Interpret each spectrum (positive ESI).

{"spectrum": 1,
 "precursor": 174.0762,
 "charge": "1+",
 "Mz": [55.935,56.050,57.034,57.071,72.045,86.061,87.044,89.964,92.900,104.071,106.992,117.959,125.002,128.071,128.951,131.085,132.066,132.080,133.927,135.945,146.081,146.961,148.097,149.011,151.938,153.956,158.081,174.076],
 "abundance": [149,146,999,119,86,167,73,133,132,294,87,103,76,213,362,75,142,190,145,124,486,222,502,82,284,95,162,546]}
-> Ion formula probably C7H12NO4+. RT 846 s.
Fragment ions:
56.050: C3H6N+
57.034: C3H5O+
57.071: C4H9+
72.045: C3H6NO+
86.061: C4H8NO+ (loss of C3H4O3)
87.044: C4H7O2+ (loss of C3H5NO2)
104.071: C4H10NO2+ (loss of C3H2O2)
128.071: C6H10NO2+ (loss of CH2O2)
132.066: C5H10NO3+ (loss of C2H2O)
146.081: C6H12NO3+ (loss of CO)
174.076: C7H12NO4+ (precursor)

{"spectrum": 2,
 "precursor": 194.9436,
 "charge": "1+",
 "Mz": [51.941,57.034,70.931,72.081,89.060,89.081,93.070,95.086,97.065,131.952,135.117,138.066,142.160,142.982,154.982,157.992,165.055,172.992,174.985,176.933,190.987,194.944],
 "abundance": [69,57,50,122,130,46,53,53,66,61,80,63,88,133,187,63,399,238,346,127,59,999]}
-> Losses from the precursor: H2O to 176.933. RT 848 s.

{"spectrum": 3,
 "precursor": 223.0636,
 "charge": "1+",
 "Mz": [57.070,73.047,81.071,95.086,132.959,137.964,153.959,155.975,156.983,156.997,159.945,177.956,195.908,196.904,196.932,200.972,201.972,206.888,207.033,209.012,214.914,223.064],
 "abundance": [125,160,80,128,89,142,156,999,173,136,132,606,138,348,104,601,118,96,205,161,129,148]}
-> Small ions: 95.086 C7H11+, 57.070 C4H9+. RT 850 s.

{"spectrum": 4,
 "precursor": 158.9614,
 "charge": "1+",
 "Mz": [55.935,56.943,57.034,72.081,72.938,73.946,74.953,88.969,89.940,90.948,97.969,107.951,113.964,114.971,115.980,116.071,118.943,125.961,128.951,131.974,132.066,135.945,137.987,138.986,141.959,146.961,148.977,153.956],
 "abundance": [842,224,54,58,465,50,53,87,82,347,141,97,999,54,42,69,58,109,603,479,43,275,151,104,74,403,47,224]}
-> Likely inorganic or metal-containing ion. RT 850 s.

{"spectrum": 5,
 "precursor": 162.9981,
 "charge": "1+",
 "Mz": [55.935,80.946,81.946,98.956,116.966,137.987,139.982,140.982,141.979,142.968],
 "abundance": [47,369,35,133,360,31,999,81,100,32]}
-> Likely inorganic or metal-containing ion. RT 854 s.

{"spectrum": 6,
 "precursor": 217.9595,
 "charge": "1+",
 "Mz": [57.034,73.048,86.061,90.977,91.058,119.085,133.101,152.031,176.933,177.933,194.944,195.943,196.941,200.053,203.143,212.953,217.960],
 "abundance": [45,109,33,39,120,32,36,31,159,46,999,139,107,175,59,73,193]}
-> Likely inorganic or metal-containing ion. This scan alone may not settle the call. RT 858 s.

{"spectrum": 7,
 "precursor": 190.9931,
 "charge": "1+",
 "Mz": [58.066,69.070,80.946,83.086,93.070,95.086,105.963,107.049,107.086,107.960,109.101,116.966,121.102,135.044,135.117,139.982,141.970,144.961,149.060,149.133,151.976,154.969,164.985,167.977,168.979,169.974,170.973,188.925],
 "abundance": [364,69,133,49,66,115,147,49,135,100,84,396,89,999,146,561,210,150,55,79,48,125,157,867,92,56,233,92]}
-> Likely inorganic or metal-containing ion. RT 858 s.

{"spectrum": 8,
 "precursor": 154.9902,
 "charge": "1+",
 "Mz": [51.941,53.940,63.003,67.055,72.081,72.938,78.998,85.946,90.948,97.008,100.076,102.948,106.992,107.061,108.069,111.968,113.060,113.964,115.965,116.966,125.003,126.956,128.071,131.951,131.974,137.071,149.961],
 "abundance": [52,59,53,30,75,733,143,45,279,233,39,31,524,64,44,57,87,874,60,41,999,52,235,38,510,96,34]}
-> Reads as iron adduct ion (FeC4H7N2O+). RT 861 s.

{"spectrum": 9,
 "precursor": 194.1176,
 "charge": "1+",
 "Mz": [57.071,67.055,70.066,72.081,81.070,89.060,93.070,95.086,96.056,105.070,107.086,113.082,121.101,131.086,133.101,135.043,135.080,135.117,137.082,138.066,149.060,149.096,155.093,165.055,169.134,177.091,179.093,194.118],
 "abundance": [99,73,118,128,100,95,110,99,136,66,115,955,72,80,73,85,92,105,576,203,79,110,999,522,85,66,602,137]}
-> Composition C11H16NO2+; not identified further. This scan alone may not settle the call. RT 862 s.

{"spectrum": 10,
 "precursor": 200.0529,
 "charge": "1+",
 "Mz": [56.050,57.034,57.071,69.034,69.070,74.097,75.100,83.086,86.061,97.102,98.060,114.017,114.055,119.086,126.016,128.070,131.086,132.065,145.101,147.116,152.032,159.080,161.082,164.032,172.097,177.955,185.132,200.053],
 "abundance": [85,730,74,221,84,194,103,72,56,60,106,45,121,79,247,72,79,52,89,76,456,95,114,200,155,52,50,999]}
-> Losses from the precursor: 2 H2O to 164.032. Small ions: 114.055 C5H8NO2+, 98.060 C5H8NO+, 86.061 C4H8NO+. RT 862 s.

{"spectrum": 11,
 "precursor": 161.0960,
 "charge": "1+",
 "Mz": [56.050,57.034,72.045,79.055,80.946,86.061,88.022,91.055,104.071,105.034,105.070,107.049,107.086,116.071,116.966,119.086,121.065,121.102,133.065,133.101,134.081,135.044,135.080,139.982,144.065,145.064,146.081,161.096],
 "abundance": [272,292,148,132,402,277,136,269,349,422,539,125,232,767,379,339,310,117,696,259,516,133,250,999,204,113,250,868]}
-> Ion formula probably C11H13O+. RT 863 s.

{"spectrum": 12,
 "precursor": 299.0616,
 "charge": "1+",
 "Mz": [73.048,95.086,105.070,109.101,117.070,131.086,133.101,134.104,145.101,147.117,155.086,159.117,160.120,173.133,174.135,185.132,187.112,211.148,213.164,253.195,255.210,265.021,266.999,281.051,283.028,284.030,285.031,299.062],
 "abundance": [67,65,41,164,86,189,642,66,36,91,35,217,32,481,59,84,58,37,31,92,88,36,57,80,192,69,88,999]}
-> Losses from the precursor: H2O to 281.051. Small ions: 95.086 C7H11+. RT 864 s.

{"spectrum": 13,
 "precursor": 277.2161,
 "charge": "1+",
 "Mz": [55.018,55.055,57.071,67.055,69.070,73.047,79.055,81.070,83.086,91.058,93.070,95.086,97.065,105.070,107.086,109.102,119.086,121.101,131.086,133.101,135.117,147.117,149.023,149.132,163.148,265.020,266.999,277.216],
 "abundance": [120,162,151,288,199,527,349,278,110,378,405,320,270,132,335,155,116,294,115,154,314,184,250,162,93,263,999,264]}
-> Likely siloxane background ion. RT 865 s.

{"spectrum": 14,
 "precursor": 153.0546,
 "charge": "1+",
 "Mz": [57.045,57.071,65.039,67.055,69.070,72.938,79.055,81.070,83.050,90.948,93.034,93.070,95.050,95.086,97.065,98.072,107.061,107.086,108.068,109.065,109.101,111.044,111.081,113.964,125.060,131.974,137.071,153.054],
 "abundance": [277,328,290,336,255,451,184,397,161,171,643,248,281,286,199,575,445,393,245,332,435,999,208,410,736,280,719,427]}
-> Tentatively Vanillin, COc1cc(C=O)ccc1O or a related isomer (C8H8O3, [M+H]+). RT 865 s.

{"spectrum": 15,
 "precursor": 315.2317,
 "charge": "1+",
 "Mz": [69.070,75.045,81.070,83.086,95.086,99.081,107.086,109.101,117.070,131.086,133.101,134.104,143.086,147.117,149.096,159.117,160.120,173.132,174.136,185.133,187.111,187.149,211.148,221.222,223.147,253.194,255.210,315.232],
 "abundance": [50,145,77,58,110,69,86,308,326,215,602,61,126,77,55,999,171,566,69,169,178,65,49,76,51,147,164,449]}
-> Tentatively Methyl dehydroabietate, COC(=O)C1(C)CCCC2(C)c3ccc(C(C)C)cc3CCC12 or a related isomer (C21H30O2, [M+H]+). Likely class: Prenol lipids. RT 865 s.
Possible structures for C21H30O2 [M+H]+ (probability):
0.29 Methyl dehydroabietate, COC(=O)C1(C)CCCC2(C)c3ccc(C(C)C)cc3CCC12
0.71 not listed
Fragment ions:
69.070: C5H9+
75.045: C3H7O2+
81.070: C6H9+
83.086: C6H11+
95.086: C7H11+
99.081: C6H11O+
107.086: C8H11+
109.101: C8H13+
117.070: C9H9+
131.086: C10H11+
133.101: C10H13+
143.086: C11H11+
147.117: C11H15+
149.096: C10H13O+
159.117: C12H15+
173.132: C13H17+
185.133: C14H17+
187.111: C13H15O+
187.149: C14H19+
315.232: C21H31O2+ (precursor)

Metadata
Source given for the study: environmental samples
Mass spectrometer: Q Exactive HF
Preparation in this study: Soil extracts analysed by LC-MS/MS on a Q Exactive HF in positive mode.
Sample: setting: forest; material: forest soil; method: positive mode LC-MS/MS, Q Exactive HF
Project: Tuebingen Forest Soil Meta-Metabolome
